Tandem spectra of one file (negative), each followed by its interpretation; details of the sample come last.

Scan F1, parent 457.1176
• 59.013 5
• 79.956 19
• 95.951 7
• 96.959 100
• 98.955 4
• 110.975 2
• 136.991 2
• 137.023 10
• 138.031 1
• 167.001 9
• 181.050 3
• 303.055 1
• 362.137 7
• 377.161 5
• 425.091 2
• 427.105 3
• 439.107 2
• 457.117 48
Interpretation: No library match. Ranked ion formulas (unconfirmed): C22H22FN4O2S2-, score 0.08. Collision energy 27.5.

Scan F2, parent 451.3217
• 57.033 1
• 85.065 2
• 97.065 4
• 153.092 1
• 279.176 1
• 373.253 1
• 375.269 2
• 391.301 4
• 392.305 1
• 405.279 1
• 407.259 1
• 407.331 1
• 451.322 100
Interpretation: Ion formula C30H43O3-; adduct and structure open. Confidence 1.00. Collision energy 27.5.
Peak assignments: 153.092: C9H13O2-; 279.176: C20H23O-; 373.253: C27H33O- (loss of C3H10O2); 375.269: C27H35O- (loss of C3H8O2); 391.301: C28H39O- (loss of C2H4O2); 405.279: C28H37O2- (loss of C2H6O); 407.259: C27H35O3- (loss of C3H8); 407.331: C29H43O- (loss of CO2); 451.322: C30H43O3- precursor

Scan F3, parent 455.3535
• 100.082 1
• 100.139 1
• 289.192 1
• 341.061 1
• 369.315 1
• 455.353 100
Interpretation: Tentative composition C30H47O3-. Collision energy 27.5.

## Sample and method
Source given for the study: Kadsura longipedunculata
MS platform: Q Exactive
Dataset: Reference metabolome of Kadsura longipedunculata, several tissues, redundant spectra removed
